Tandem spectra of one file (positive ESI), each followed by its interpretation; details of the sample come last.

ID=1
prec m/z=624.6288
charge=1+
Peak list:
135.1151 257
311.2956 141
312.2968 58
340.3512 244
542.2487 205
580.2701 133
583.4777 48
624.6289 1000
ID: Ion formula probably C40H82NO3+. Eluted at 676 s.

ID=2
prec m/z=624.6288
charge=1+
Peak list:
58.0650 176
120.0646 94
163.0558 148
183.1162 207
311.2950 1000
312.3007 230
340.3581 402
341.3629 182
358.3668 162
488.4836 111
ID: Tentatively 2-[2-hydroxyethyl(octadecyl)amino]ethyl octadecanoate, CCCCCCCCCCCCCCCCCCN(CCO)CCOC(=O)CCCCCCCCCCCCCCCCC or a related isomer (C40H81NO3, [M+H]+). Class: Fatty Acyls. Eluted at 676 s.
Assigned peaks: 58.0650 C3H8N+; 120.0646 C4H10NO3+; 311.2950 C20H39O2+; 340.3581 C22H46NO+; 358.3668 C22H48NO2+
Structure candidates for C40H81NO3 [M+H]+, most likely first: 2-[2-hydroxyethyl(octadecyl)amino]ethyl octadecanoate, CCCCCCCCCCCCCCCCCCN(CCO)CCOC(=O)CCCCCCCCCCCCCCCCC 0.66; other 0.34

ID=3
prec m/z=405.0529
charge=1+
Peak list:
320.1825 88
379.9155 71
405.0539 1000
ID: Ion formula probably C24H18ClS2+. This scan alone may not settle the call. Eluted at 676 s.

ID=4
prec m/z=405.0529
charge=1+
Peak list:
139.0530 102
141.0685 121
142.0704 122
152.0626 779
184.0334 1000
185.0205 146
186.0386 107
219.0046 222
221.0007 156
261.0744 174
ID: Ion formula probably C24H18ClS2+. Eluted at 677 s.
Assigned peaks: 152.0626 C12H8+•; 184.0334 C12H8S+•; 261.0744 C18H13S+ (loss of C6H5ClS)

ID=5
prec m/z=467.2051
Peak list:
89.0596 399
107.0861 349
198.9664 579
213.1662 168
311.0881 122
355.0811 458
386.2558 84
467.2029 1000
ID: Ion formula probably C25H32NaO7+. This scan alone may not settle the call. Eluted at 677 s.

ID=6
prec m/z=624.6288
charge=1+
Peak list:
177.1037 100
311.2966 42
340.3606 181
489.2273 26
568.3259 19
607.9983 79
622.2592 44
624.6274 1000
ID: Ion formula probably C40H82NO3+. Eluted at 677 s.

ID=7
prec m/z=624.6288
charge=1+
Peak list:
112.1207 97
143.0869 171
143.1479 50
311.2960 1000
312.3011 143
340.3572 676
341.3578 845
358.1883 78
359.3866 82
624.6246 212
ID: Tentatively 2-[2-hydroxyethyl(octadecyl)amino]ethyl octadecanoate, CCCCCCCCCCCCCCCCCCN(CCO)CCOC(=O)CCCCCCCCCCCCCCCCC or a related isomer (C40H81NO3, [M+H]+). Class: Fatty Acyls. Eluted at 677 s.
Assigned peaks: 311.2960 C20H39O2+; 340.3572 C22H46NO+; 624.6246 precursor
Structure candidates for C40H81NO3 [M+H]+, most likely first: 2-[2-hydroxyethyl(octadecyl)amino]ethyl octadecanoate, CCCCCCCCCCCCCCCCCCN(CCO)CCOC(=O)CCCCCCCCCCCCCCCCC 0.67; other 0.33

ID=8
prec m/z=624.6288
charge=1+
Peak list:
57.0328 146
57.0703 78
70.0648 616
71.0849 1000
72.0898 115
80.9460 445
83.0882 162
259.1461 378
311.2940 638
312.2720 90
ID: Ion formula probably C40H82NO3+. Eluted at 677 s.
Assigned peaks: 57.0328 C3H5O+; 57.0703 C4H9+; 71.0849 C5H11+; 311.2940 C20H39O2+

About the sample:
Species: Tunicata
Instrument: 6545 Q-TOF LC/MS
Preparation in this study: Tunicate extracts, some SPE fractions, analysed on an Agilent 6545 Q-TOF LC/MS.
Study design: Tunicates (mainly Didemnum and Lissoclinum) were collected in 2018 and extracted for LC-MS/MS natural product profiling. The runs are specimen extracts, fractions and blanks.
Method: Agilent 6545 Q-TOF LC/MS
Material: tunicate
Data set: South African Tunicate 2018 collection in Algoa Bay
